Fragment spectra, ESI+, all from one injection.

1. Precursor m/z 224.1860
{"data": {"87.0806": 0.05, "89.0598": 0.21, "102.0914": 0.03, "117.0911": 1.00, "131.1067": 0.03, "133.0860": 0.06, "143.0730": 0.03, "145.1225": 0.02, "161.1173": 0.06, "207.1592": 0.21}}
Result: Tentatively 1-ethoxy-2-[2-(2-ethoxyethoxy)ethoxy]ethane, CCOCCOCCOCCOCC (C10H22O4, [M+NH4]+). Class: Organooxygen compounds. (p = 0.60). RT 299 s.
Chance of each structure for C10H22O4 [M+NH4]+: 0.60 1-ethoxy-2-[2-(2-ethoxyethoxy)ethoxy]ethane, CCOCCOCCOCCOCC | 0.40 none of these
Peak assignments: 207.1592: C10H23O4+ (NH3 lost) | 161.1173: C8H17O3+ (C2H9NO lost) | 117.0911: C6H13O2+ | 89.0598: C4H9O2+ | 87.0806: C5H11O+

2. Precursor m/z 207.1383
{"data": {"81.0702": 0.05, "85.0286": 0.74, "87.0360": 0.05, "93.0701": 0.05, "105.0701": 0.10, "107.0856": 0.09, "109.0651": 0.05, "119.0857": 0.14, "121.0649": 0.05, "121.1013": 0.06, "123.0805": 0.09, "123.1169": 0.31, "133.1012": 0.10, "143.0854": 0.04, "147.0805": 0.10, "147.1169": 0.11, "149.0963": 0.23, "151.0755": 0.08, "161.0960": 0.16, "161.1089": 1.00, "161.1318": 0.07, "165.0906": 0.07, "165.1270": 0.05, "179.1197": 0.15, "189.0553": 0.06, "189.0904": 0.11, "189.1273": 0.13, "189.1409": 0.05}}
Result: The ion is C13H19O2+. (p = 0.99). RT 312 s.
Chance of each structure for C13H18O2 [M+H]+: 0.16 CC1=C(C(=O)C=CCO)C(C)(C)CC=C1 | 0.09 CC(=O)C=C(O)C1=C(C)C=CCC1(C)C | 0.75 none of these
Peak assignments: 189.1273: C13H17O+ (H2O lost) | 165.1270: C11H17O+ (C2H2O lost) | 165.0906: C10H13O2+ (C3H6 lost) | 161.1318: C12H17+ (CH2O2 lost) | 161.0960: C11H13O+ (C2H6O lost) | 151.0755: C9H11O2+ (C4H8 lost) | 149.0963: C10H13O+ (C3H6O lost) | 147.1169: C11H15+ (C2H4O2 lost) | 147.0805: C10H11O+ (C3H8O lost) | 143.0854: C11H11+ (C2H8O2 lost) | 133.1012: C10H13+ (C3H6O2 lost) | 123.1169: C9H15+ (C4H4O2 lost) | 123.0805: C8H11O+ (C5H8O lost) | 121.1013: C9H13+ (C4H6O2 lost) | 121.0649: C8H9O+ (C5H10O lost) | 119.0857: C9H11+ (C4H8O2 lost) | 109.0651: C7H9O+ (C6H10O lost) | 107.0856: C8H11+ | 105.0701: C8H9+ | 93.0701: C7H9+ | 85.0286: C4H5O2+ | 81.0702: C6H9+

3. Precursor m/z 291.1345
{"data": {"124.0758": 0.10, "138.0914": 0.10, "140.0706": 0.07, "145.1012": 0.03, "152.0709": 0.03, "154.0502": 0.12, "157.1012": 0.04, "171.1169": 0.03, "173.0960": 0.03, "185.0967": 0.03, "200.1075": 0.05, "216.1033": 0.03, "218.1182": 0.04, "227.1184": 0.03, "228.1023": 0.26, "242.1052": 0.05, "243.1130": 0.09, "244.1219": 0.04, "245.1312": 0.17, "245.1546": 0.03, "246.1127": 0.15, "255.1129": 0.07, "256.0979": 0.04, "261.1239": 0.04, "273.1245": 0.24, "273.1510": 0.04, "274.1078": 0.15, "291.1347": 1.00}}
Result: Likely formula C15H18N2O4 ([M+H]+, ion C15H19N2O4+). (p = 0.78). RT 311 s.
Peak assignments: 291.1347: precursor | 274.1078: C15H16NO4+ (NH3 lost) | 273.1245: C15H17N2O3+ (H2O lost) | 261.1239: C14H17N2O3+ (CH2O lost) | 256.0979: C15H14NO3+ (H2O + NH3 lost) | 255.1129: C15H15N2O2+ (2 H2O lost) | 246.1127: C14H16NO3+ (CH3NO lost) | 243.1130: C14H15N2O2+ (CH4O2 lost) | 242.1052: C14H14N2O2+• | 228.1023: C14H14NO2+ (CH5NO2 lost) | 227.1184: C14H15N2O+ (CH2O2 + H2O lost) | 218.1182: C13H16NO2+ (C2H3NO2 lost) | 200.1075: C13H14NO+ (C2H5NO3 lost) | 185.0967: C13H13O+ | 173.0960: C12H13O+ | 171.1169: C13H15+ | 157.1012: C12H13+ | 154.0502: C7H8NO3+ | 152.0709: C8H10NO2+ | 145.1012: C11H13+ | 140.0706: C7H10NO2+ | 138.0914: C8H12NO+ | 124.0758: C7H10NO+

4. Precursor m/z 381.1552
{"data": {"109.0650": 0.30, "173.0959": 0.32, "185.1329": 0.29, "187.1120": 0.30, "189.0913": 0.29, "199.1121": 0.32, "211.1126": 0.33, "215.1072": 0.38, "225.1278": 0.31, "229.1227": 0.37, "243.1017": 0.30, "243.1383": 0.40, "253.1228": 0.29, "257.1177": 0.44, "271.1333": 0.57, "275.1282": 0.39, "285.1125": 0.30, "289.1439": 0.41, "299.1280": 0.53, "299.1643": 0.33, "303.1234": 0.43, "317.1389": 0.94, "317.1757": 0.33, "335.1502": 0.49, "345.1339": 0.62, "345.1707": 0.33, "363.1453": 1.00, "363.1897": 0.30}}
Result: Neutral losses: H2O to 363.1453, 2 H2O to 345.1339, CH2O2 to 335.1502, CH2O2 + H2O to 317.1389. Fragments with one fitting formula: 173.0959 C12H13O+, 109.0650 C7H9O+. RT 307 s.

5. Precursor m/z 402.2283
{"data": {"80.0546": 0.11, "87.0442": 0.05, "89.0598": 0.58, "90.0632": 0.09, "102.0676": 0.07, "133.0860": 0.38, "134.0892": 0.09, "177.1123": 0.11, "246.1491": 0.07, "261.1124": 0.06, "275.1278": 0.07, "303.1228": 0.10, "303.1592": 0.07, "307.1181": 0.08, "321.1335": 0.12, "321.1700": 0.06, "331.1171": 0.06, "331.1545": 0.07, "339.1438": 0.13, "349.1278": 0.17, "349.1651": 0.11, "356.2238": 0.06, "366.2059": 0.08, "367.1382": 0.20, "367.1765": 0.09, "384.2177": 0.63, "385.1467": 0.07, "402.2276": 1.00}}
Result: Likely formula C23H31NO5 ([M+H]+, ion C23H32NO5+). (p = 0.78). RT 307 s.
Peak assignments: 402.2276: precursor | 384.2177: C23H30NO4+ (H2O lost) | 366.2059: C23H28NO3+ (2 H2O lost) | 331.1545: C19H23O5+ (C4H9N lost) | 321.1700: C18H25O5+ (C5H7N lost) | 303.1592: C18H23O4+ (C5H9NO lost) | 303.1228: C17H19O5+ (C6H13N lost) | 275.1278: C16H19O4+ | 261.1124: C15H17O4+ | 246.1491: C15H20NO2+ | 87.0442: C4H7O2+

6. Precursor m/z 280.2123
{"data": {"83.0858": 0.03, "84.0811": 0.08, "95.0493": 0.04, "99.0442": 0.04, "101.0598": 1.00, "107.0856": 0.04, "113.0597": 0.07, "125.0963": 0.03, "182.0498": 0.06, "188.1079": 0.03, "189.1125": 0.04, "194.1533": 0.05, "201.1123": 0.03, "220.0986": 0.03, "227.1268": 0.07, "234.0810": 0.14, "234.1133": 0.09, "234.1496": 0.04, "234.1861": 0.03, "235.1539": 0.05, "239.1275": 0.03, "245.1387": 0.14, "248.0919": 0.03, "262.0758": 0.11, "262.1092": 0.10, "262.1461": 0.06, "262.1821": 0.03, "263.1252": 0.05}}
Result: Ion formula probably C13H30NO5+. The call may need more than this one scan. (p = 0.55). RT 304 s.
Peak assignments: 235.1539: C11H23O5+ (C2H7N lost) | 194.1533: C12H20NO+ (CH10O4 lost) | 113.0597: C6H9O2+ | 101.0598: C5H9O2+ | 84.0811: C5H10N+

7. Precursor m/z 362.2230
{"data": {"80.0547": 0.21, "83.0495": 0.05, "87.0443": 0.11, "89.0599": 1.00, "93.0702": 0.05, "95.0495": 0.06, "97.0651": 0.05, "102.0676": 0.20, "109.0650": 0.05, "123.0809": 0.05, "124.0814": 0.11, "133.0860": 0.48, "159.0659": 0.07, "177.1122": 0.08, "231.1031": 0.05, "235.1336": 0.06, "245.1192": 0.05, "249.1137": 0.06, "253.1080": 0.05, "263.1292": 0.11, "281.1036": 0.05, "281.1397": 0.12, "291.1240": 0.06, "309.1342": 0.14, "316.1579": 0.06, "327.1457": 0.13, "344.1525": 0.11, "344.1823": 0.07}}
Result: Fragments with one fitting formula: 133.0860 C6H13O3+, 123.0809 C8H11O+, 109.0650 C7H9O+, 95.0495 C6H7O+, 89.0599 C4H9O2+, 87.0443 C4H7O2+, 83.0495 C5H7O+. Often a marker: 133.0860 (polyethylene glycol unit), 89.0599 (polyethylene glycol unit); isomers are possible. RT 299 s.

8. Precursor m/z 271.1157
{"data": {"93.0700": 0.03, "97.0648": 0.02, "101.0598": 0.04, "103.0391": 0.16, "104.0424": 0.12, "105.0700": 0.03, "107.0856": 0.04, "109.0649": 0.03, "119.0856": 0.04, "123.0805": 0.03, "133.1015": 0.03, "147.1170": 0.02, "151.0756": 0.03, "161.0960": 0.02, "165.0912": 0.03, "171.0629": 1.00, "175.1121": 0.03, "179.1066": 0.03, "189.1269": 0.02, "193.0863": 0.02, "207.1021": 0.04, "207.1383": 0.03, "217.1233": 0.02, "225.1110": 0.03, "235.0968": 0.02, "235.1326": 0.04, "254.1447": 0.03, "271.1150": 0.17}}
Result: Likely formula C11H20O6 ([M+Na]+, ion C11H20NaO6+). (p = 0.77). RT 313 s.
Peak assignments: 271.1150: precursor | 171.0629: C6H12NaO4+ | 103.0391: C4H7O3+

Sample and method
Source given for the study: environmental samples
MS platform: Q Exactive
Study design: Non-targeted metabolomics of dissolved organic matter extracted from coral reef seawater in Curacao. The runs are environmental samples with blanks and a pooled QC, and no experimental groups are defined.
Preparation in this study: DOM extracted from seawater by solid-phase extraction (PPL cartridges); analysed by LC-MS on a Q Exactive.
Extract: solid-phase extraction (PPL)
Setting: coral reef
Method: Q Exactive LC-MS
Material: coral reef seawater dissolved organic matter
Project: DOM - Curacao Coral Reef
